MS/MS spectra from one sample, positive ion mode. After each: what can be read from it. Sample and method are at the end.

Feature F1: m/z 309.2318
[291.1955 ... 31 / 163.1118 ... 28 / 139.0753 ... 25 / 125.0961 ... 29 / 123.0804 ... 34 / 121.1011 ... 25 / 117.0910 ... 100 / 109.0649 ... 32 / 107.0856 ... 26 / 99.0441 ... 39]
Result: Small ions: 121.1011 C9H13+, 117.0910 C6H13O2+, 109.0649 C7H9O+, 107.0856 C8H11+, 99.0441 C5H7O2+. Eluted at 197 s.

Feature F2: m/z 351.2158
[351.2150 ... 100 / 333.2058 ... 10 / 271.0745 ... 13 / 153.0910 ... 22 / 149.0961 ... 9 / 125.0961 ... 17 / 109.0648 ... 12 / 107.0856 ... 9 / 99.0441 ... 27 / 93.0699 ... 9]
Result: Ion C20H31O5+, likely [M+H]+ of C20H30O5; structure open. (p = 0.74). Eluted at 218 s.
Peaks: 93.0699 = C7H9+ | 99.0441 = C5H7O2+ | 107.0856 = C8H11+ | 109.0648 = C7H9O+ | 125.0961 = C8H13O+ | 149.0961 = C10H13O+ | 153.0910 = C9H13O2+ | 333.2058 = C20H29O4+ | 351.2150 = precursor

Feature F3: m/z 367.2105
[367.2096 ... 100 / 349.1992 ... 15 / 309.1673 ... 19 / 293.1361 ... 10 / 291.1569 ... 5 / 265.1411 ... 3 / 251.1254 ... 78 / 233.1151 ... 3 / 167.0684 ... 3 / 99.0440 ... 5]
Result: Probably not a sample metabolite as such: magnesium adduct ion, MgC16H36O5Cl+. (p = 0.67). Eluted at 200 s.

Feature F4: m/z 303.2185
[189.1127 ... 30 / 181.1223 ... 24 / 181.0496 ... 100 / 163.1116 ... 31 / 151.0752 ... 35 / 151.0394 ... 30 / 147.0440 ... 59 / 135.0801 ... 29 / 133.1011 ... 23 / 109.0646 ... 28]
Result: No annotation. Eluted at 195 s.

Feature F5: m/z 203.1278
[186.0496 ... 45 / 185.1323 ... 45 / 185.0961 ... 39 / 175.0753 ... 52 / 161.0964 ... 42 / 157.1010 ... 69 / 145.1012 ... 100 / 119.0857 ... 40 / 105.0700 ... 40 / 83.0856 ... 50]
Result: Tentative composition C10H19O4+. A better scan would help confirm this. Eluted at 234 s.

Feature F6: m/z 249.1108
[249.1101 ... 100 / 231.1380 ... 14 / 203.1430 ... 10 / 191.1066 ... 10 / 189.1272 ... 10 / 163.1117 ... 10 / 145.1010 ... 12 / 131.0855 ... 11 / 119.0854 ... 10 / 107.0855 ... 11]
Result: Ion C12H18NaO4+, likely [M+Na]+ of C12H18O4; structure open. Another ion of the same compound would help confirm this. (p = 0.75). Eluted at 222 s.
Peaks: 107.0855 = C8H11+ | 119.0854 = C9H11+ | 131.0855 = C10H11+ | 145.1010 = C11H13+ | 163.1117 = C11H15O+ | 191.1066 = C12H15O2+ | 249.1101 = precursor

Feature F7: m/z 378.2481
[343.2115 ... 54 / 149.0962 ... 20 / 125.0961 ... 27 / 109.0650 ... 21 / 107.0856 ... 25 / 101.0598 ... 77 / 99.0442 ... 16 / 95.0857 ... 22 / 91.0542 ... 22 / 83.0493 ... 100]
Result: Ion C18H36NO7+, likely [M+NH4]+ of C18H32O7; structure open. (p = 0.80). Eluted at 217 s.
Peaks: 83.0493 = C5H7O+ | 91.0542 = C7H7+ | 95.0857 = C7H11+ | 99.0442 = C5H7O2+ | 101.0598 = C5H9O2+ | 107.0856 = C8H11+ | 109.0650 = C7H9O+ | 125.0961 = C8H13O+ | 149.0962 = C10H13O+ | 343.2115 = C18H31O6+

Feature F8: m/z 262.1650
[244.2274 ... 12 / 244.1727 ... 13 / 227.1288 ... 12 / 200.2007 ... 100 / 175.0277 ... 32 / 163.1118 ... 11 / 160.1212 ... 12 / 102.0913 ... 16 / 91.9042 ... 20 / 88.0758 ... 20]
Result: Tentative composition C12H24NO5+. A better scan would help confirm this. Eluted at 202 s.

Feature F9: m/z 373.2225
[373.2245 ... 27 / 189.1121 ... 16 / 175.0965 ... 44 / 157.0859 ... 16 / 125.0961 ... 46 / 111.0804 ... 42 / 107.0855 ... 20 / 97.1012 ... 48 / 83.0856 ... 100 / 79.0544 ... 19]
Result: Tentative composition C19H33O7+. A better scan would help confirm this. (p = 0.86). Eluted at 234 s.
Peaks: 79.0544 = C6H7+ | 83.0856 = C6H11+ | 97.1012 = C7H13+ | 107.0855 = C8H11+ | 111.0804 = C7H11O+ | 125.0961 = C8H13O+ | 157.0859 = C8H13O3+ | 175.0965 = C8H15O4+ | 189.1121 = C9H17O4+ | 373.2245 = precursor

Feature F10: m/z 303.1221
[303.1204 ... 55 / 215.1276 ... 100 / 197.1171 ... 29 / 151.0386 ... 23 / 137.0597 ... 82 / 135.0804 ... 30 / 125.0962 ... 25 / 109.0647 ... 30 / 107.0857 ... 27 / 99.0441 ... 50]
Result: Ranked ion formulas (unconfirmed): C17H19O5+ (96% of fragment height). Under C17H19O5+: fragments: 151.0386 C8H7O3+, 137.0597 C8H9O2+, 135.0804 C9H11O+, 125.0962 C8H13O+, 109.0647 C7H9O+, 107.0857 C8H11+, 99.0441 C5H7O2+. Eluted at 210 s.

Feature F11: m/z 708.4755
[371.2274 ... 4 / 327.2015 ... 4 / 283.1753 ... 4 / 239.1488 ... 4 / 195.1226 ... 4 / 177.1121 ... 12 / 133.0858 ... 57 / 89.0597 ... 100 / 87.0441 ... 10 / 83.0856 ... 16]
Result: Ion C32H70NO15+, likely [M+NH4]+ of C32H66O15; structure open. Class: Organooxygen compounds. A better scan would help confirm this. (p = 0.77). Eluted at 223 s.
Peaks: 83.0856 = C6H11+ | 87.0441 = C4H7O2+ | 89.0597 = C4H9O2+ | 133.0858 = C6H13O3+ | 177.1121 = C8H17O4+ | 195.1226 = C8H19O5+ | 239.1488 = C10H23O6+ | 283.1753 = C12H27O7+ | 327.2015 = C14H31O8+

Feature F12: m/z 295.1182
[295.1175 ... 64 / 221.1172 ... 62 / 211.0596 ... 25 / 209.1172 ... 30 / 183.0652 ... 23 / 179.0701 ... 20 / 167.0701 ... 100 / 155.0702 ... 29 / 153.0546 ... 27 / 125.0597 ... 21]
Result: Tentative composition C15H19O6+. (p = 0.79). Eluted at 236 s.
Candidates for C15H18O6 [M+H]+, with the chance of each: Tutin, C=C(C)C1C2OC(=O)C1C1(O)C3OC3C3(CO3)C1(C)C2O (12%) | Corianin, C=C(C)C1C2OC(=O)C1C1(O)C3OC3C3(O)COC2C31C (4%) | something else (84%)
Peaks: 125.0597 = C7H9O2+ | 153.0546 = C8H9O3+ | 155.0702 = C8H11O3+ | 167.0701 = C9H11O3+ | 179.0701 = C10H11O3+ | 183.0652 = C9H11O4+ | 209.1172 = C12H17O3+ | 211.0596 = C10H11O5+ | 221.1172 = C13H17O3+ | 295.1175 = precursor

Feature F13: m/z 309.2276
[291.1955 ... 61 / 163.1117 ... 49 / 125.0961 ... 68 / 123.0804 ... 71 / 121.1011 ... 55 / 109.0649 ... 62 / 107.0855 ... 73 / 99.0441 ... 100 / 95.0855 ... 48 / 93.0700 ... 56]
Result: Ion C15H33O6+, likely [M+H]+ of C15H32O6; structure open. A better scan would help confirm this. (p = 0.85). Eluted at 199 s.
Peaks: 93.0700 = C7H9+ | 95.0855 = C7H11+ | 99.0441 = C5H7O2+ | 107.0855 = C8H11+ | 109.0649 = C7H9O+ | 121.1011 = C9H13+ | 123.0804 = C8H11O+ | 125.0961 = C8H13O+ | 163.1117 = C11H15O+

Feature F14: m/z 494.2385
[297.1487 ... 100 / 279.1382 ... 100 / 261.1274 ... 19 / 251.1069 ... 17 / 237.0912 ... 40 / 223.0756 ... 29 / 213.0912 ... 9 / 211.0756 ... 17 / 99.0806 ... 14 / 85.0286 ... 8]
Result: Composition C25H36NO9+; not identified further. (p = 1.00). Eluted at 199 s.
Peaks: 85.0286 = C4H5O2+ | 99.0806 = C6H11O+ | 211.0756 = C14H11O2+ | 213.0912 = C14H13O2+ | 223.0756 = C15H11O2+ | 237.0912 = C16H13O2+ | 251.1069 = C17H15O2+ | 261.1274 = C19H17O+ | 297.1487 = C19H21O3+

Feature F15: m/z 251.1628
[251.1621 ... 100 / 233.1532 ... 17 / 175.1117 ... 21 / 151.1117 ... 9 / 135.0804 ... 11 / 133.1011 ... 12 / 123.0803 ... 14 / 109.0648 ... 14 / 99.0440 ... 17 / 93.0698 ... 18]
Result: Precursor loses H2O to 233.1532. Small ions: 151.1117 C10H15O+, 135.0804 C9H11O+, 133.1011 C10H13+, 123.0803 C8H11O+, 109.0648 C7H9O+, 99.0440 C5H7O2+, 93.0698 C7H9+. Eluted at 233 s.

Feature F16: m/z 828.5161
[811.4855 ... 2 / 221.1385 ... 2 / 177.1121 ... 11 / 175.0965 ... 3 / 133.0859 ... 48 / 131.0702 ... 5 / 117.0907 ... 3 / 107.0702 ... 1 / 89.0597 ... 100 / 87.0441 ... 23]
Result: [M+NH4]+ of C36H74O19, probably OCCOCCOCCOCCOCCOCCOCCOCCOCCOCCOCCOCCOCCOCCOCCOCCOCCOCCO. Class: Organooxygen compounds. (p = 0.70). Eluted at 193 s.
Candidates for C36H74O19 [M+NH4]+, with the chance of each: OCCOCCOCCOCCOCCOCCOCCOCCOCCOCCOCCOCCOCCOCCOCCOCCOCCOCCO (70%) | something else (30%)
Peaks: 87.0441 = C4H7O2+ | 89.0597 = C4H9O2+ | 131.0702 = C6H11O3+ | 133.0859 = C6H13O3+ | 177.1121 = C8H17O4+

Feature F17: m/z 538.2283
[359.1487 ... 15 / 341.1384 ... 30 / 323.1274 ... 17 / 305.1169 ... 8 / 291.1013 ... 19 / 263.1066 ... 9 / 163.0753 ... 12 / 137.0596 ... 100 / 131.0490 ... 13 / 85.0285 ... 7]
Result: [M+NH4]+ of C26H32O11; a weak lead is Matairesinoside, COc1cc(CC2COC(=O)C2Cc2ccc(OC3OC(CO)C(O)C(O)C3O)c(OC)c2)ccc1O or something close to it. (p = 0.52). Eluted at 195 s.
Candidates for C26H32O11 [M+NH4]+, with the chance of each: Matairesinoside, COc1cc(CC2COC(=O)C2Cc2ccc(OC3OC(CO)C(O)C(O)C3O)c(OC)c2)ccc1O (52%) | Styraxlignolide d, COc1cc(CC2C(=O)OCC2Cc2ccc(OC3OC(CO)C(O)C(O)C3O)c(OC)c2)ccc1O (8%) | something else (40%)
Peaks: 85.0285 = C4H5O2+ | 131.0490 = C9H7O+ | 137.0596 = C8H9O2+ | 163.0753 = C10H11O2+ | 263.1066 = C18H15O2+ | 291.1013 = C19H15O3+ | 341.1384 = C20H21O5+ | 359.1487 = C20H23O6+

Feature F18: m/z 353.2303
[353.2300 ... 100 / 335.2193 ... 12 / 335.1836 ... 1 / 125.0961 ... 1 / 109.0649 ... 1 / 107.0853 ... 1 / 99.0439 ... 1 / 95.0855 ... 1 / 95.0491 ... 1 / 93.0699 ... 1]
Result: Tentatively the lipid FA 18:1;O3 (C18H34O5, [M+Na]+). (p = 0.54). Eluted at 194 s.
Peaks: 93.0699 = C7H9+ | 95.0491 = C6H7O+ | 95.0855 = C7H11+ | 99.0439 = C5H7O2+ | 107.0853 = C8H11+ | 109.0649 = C7H9O+ | 125.0961 = C8H13O+ | 335.2193 = C18H32NaO4+ | 353.2300 = precursor

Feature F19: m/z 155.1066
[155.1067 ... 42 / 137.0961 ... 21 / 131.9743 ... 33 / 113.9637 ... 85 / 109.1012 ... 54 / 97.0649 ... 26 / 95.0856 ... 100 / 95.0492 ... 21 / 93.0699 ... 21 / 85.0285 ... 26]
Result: Ion C9H15O2+, likely [M+H]+ of C9H14O2; structure open. (p = 0.85). Eluted at 214 s.
Candidates for C9H14O2 [M+H]+, with the chance of each: 4-Oxo-2-nonenal, CCCCCC(=O)C=CC=O (8%) | 5-pentyl-3H-furan-2-one, CCCCCC1=CCC(=O)O1 (8%) | 2-propan-2-ylcyclohexane-1,4-dione, CC(C)C1CC(=O)CCC1=O (3%) | something else (81%)
Peaks: 85.0285 = C4H5O2+ | 93.0699 = C7H9+ | 95.0492 = C6H7O+ | 95.0856 = C7H11+ | 97.0649 = C6H9O+ | 109.1012 = C8H13+ | 137.0961 = C9H13O+ | 155.1067 = precursor

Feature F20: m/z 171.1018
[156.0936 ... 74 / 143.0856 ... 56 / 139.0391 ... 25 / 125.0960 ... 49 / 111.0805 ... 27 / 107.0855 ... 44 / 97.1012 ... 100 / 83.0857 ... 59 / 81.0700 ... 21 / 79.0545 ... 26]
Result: Ion C9H15O3+, likely [M+H]+ of C9H14O3; structure open. (p = 0.76). Eluted at 187 s.
Peaks: 79.0545 = C6H7+ | 81.0700 = C6H9+ | 83.0857 = C6H11+ | 97.1012 = C7H13+ | 107.0855 = C8H11+ | 111.0805 = C7H11O+ | 125.0960 = C8H13O+

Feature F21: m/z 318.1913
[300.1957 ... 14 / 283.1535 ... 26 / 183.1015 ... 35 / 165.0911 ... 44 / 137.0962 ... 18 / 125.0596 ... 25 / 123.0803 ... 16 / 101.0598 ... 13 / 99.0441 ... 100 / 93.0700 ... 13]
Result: Ion C15H28NO6+, likely [M+NH4]+ of C15H24O6; structure open. (p = 0.90). Eluted at 188 s.
Peaks: 93.0700 = C7H9+ | 99.0441 = C5H7O2+ | 101.0598 = C5H9O2+ | 123.0803 = C8H11O+ | 125.0596 = C7H9O2+ | 137.0962 = C9H13O+ | 165.0911 = C10H13O2+ | 183.1015 = C10H15O3+ | 283.1535 = C15H23O5+

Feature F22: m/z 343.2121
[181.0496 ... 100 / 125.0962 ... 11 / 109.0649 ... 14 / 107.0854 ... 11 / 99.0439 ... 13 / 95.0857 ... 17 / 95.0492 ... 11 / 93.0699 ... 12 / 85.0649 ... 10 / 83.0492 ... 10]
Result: Tentative composition C18H31O6+. (p = 0.81). Eluted at 217 s.
Peaks: 83.0492 = C5H7O+ | 85.0649 = C5H9O+ | 93.0699 = C7H9+ | 95.0492 = C6H7O+ | 95.0857 = C7H11+ | 99.0439 = C5H7O2+ | 107.0854 = C8H11+ | 109.0649 = C7H9O+ | 125.0962 = C8H13O+ | 181.0496 = C9H9O4+

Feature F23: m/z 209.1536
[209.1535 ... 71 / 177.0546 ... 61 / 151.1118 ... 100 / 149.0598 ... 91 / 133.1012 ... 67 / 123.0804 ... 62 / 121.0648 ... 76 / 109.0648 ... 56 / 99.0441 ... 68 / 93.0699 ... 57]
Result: Ion C13H21O2+, likely [M+H]+ of C13H20O2; structure open. (p = 0.86). Eluted at 204 s.
Peaks: 93.0699 = C7H9+ | 99.0441 = C5H7O2+ | 109.0648 = C7H9O+ | 121.0648 = C8H9O+ | 123.0804 = C8H11O+ | 133.1012 = C10H13+ | 151.1118 = C10H15O+ | 209.1535 = precursor

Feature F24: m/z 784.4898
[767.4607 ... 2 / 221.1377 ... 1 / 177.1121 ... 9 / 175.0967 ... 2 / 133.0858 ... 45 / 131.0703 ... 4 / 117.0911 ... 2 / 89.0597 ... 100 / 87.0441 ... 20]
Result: [M+NH4]+ of C34H70O18, probably HO-PEG17-OH, OCCOCCOCCOCCOCCOCCOCCOCCOCCOCCOCCOCCOCCOCCOCCOCCOCCO. Class: Organooxygen compounds. (p = 0.87). Eluted at 190 s.
Candidates for C34H70O18 [M+NH4]+, with the chance of each: HO-PEG17-OH, OCCOCCOCCOCCOCCOCCOCCOCCOCCOCCOCCOCCOCCOCCOCCOCCOCCO (87%) | something else (13%)
Peaks: 87.0441 = C4H7O2+ | 89.0597 = C4H9O2+ | 133.0858 = C6H13O3+ | 177.1121 = C8H17O4+

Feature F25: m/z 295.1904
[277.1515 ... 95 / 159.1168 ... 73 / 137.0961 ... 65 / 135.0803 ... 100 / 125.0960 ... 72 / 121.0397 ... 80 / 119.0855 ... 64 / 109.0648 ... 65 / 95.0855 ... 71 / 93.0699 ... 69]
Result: Ion C17H27O4+, likely [M+H]+ of C17H26O4; structure open. (p = 0.79). Eluted at 190 s.
Peaks: 93.0699 = C7H9+ | 95.0855 = C7H11+ | 109.0648 = C7H9O+ | 119.0855 = C9H11+ | 125.0960 = C8H13O+ | 135.0803 = C9H11O+ | 137.0961 = C9H13O+ | 159.1168 = C12H15+

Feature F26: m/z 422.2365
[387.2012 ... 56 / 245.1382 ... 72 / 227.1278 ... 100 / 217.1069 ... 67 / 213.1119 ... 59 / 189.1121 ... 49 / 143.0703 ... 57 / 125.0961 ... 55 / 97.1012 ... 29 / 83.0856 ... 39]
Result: Tentative composition C19H36NO9+. Eluted at 232 s.
Peaks: 83.0856 = C6H11+ | 97.1012 = C7H13+ | 125.0961 = C8H13O+ | 143.0703 = C7H11O3+ | 189.1121 = C9H17O4+ | 213.1119 = C11H17O4+ | 217.1069 = C10H17O5+ | 227.1278 = C12H19O4+ | 245.1382 = C12H21O5+ | 387.2012 = C19H31O8+

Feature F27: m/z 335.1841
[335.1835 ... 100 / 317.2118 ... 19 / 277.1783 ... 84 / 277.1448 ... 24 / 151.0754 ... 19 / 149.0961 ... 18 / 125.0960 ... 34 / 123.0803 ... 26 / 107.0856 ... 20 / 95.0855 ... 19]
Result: Tentative composition C17H28NaO5+. A better scan would help confirm this. (p = 0.74). Eluted at 232 s.
Peaks: 95.0855 = C7H11+ | 107.0856 = C8H11+ | 123.0803 = C8H11O+ | 125.0960 = C8H13O+ | 149.0961 = C10H13O+ | 151.0754 = C9H11O2+ | 277.1783 = C15H26NaO3+ | 335.1835 = precursor

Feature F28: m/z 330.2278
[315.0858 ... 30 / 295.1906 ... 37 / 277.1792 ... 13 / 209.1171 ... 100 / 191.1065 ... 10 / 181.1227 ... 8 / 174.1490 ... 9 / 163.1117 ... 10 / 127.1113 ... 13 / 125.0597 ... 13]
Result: Ion C17H32NO5+, likely [M+NH4]+ of C17H28O5; structure open. Some main peaks are unassigned, so the spectrum may be mixed. Eluted at 230 s.

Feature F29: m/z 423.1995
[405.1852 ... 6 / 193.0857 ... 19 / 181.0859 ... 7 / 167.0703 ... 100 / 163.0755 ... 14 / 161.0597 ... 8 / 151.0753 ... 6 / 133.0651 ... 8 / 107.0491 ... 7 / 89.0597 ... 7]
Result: [M+H]+ of C22H30O8; best candidate, uncertain: 5,5'-Dimethoxysecoisolariciresinol, COc1cc(CC(CO)C(CO)Cc2cc(OC)c(O)c(OC)c2)cc(OC)c1O. Class: Dibenzylbutane lignans. (p = 0.54). Eluted at 188 s.
Candidates for C22H30O8 [M+H]+, with the chance of each: 5,5'-Dimethoxysecoisolariciresinol, COc1cc(CC(CO)C(CO)Cc2cc(OC)c(O)c(OC)c2)cc(OC)c1O (54%) | COc1cc(CC(O)C(O)CC(O)CCc2cc(OC)c(O)c(OC)c2)ccc1O (4%) | something else (42%)
Peaks: 89.0597 = C4H9O2+ | 107.0491 = C7H7O+ | 133.0651 = C9H9O+ | 151.0753 = C9H11O2+ | 161.0597 = C10H9O2+ | 163.0755 = C10H11O2+ | 167.0703 = C9H11O3+ | 181.0859 = C10H13O3+ | 193.0857 = C11H13O3+

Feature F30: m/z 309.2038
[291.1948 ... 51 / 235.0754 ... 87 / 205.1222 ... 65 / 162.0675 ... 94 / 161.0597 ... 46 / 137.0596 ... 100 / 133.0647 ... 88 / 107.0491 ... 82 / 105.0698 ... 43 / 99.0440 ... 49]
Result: Tentative composition C18H29O4+. (p = 0.79). Eluted at 236 s.
Peaks: 99.0440 = C5H7O2+ | 105.0698 = C8H9+ | 107.0491 = C7H7O+ | 133.0647 = C9H9O+ | 137.0596 = C8H9O2+ | 161.0597 = C10H9O2+ | 162.0675 = C10H10O2+• | 205.1222 = C13H17O2+ | 291.1948 = C18H27O3+

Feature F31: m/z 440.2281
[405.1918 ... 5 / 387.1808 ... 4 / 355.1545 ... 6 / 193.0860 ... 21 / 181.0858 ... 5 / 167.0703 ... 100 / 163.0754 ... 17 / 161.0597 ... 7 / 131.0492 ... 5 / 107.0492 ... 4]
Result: [M+NH4]+ of C22H30O8; best candidate, uncertain: 5,5'-Dimethoxysecoisolariciresinol, COc1cc(CC(CO)C(CO)Cc2cc(OC)c(O)c(OC)c2)cc(OC)c1O. Class: Dibenzylbutane lignans. (p = 0.54). Eluted at 187 s.
Candidates for C22H30O8 [M+NH4]+, with the chance of each: 5,5'-Dimethoxysecoisolariciresinol, COc1cc(CC(CO)C(CO)Cc2cc(OC)c(O)c(OC)c2)cc(OC)c1O (54%) | something else (46%)
Peaks: 131.0492 = C9H7O+ | 161.0597 = C10H9O2+ | 163.0754 = C10H11O2+ | 167.0703 = C9H11O3+ | 181.0858 = C10H13O3+ | 193.0860 = C11H13O3+ | 355.1545 = C21H23O5+ | 387.1808 = C22H27O6+ | 405.1918 = C22H29O7+

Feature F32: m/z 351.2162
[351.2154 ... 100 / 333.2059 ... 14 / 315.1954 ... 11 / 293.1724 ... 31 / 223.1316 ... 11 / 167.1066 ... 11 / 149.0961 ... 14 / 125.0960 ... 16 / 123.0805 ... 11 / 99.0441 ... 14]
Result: Composition C20H31O5+; not identified further. (p = 1.00). Eluted at 191 s.
Peaks: 99.0441 = C5H7O2+ | 123.0805 = C8H11O+ | 125.0960 = C8H13O+ | 149.0961 = C10H13O+ | 167.1066 = C10H15O2+ | 315.1954 = C20H27O3+ | 333.2059 = C20H29O4+ | 351.2154 = precursor

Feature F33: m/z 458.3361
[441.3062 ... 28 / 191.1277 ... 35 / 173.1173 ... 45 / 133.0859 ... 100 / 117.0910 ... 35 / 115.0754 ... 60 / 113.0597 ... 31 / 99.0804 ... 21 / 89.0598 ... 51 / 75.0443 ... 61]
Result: Small ions: 173.1173 C9H17O3+, 133.0859 C6H13O3+, 117.0910 C6H13O2+, 115.0754 C6H11O2+, 113.0597 C6H9O2+, 99.0804 C6H11O+, 89.0598 C4H9O2+, 75.0443 C3H7O2+. Possible markers: 133.0859 (polyethylene glycol unit), 89.0598 (polyethylene glycol unit). Eluted at 207 s.

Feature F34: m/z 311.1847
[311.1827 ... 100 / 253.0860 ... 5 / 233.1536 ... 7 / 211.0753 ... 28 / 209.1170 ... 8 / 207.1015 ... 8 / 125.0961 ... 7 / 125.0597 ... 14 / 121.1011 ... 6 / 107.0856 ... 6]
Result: Probably not a sample metabolite as such: calcium adduct ion, CaC11H31N2O5+. (p = 0.59). Eluted at 194 s.

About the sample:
Species named by the depositors: Homo sapiens
Mass spectrometer: Q Exactive
Material: surface swab
Extract: ethanol
Setting: house
Data set: Homechem LCMS data
